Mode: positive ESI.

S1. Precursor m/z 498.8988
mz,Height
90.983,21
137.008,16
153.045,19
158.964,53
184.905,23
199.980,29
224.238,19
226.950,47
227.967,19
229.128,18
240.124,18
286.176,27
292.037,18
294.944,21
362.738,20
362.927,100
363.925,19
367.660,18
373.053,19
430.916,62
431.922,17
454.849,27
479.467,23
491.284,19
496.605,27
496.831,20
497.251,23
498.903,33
Likely inorganic or metal-containing ion. A better scan would help confirm this. Elutes at 9.6 min.

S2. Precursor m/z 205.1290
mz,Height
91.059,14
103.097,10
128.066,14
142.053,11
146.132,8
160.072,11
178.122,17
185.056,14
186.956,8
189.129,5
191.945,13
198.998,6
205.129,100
Ion formula probably C10H18N2NaO+. Another ion of the same compound would help confirm this. Elutes at 3.8 min.

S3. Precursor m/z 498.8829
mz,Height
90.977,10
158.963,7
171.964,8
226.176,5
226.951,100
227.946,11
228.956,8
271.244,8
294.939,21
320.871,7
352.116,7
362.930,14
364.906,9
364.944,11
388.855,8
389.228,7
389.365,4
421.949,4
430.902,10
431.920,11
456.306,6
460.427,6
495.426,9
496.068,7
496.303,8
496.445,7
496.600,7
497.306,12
Likely inorganic or metal-containing ion. Elutes at 9.6 min.

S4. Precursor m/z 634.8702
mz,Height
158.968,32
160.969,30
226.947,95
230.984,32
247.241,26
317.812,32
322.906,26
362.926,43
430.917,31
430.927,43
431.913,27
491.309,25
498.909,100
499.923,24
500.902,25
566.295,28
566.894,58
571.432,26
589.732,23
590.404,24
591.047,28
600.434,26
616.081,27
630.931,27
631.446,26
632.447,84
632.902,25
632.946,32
Likely inorganic or metal-containing ion. Elutes at 9.0 min.

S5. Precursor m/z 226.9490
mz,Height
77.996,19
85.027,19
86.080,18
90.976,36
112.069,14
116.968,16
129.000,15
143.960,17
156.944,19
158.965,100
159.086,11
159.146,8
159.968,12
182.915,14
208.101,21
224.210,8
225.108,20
Likely inorganic or metal-containing ion. A better scan would help confirm this. Elutes at 9.8 min.

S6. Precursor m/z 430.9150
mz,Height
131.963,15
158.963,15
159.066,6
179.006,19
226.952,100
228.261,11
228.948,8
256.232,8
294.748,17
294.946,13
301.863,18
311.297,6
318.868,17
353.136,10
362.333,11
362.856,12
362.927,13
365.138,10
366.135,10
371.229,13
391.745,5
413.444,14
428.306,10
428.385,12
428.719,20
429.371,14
Likely inorganic or metal-containing ion. A better scan would help confirm this. Elutes at 9.1 min.

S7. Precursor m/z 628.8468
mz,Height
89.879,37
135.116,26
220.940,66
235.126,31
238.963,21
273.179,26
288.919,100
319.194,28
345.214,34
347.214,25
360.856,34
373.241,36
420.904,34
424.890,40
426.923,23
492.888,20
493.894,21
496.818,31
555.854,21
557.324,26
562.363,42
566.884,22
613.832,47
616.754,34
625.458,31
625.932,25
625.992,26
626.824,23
Likely inorganic or metal-containing ion. Elutes at 10.0 min.

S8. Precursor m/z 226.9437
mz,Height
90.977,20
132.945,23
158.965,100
Likely inorganic or metal-containing ion. A better scan would help confirm this. Elutes at 9.7 min.

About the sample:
Organism or sample type: Homo sapiens
Mass spectrometer: maXis
Preparation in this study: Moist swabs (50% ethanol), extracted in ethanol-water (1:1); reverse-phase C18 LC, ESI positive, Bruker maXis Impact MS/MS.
Extract: ethanol-water (1:1)
Method: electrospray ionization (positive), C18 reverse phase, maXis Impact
Material: skin swab
Clinical group: healthy
Study: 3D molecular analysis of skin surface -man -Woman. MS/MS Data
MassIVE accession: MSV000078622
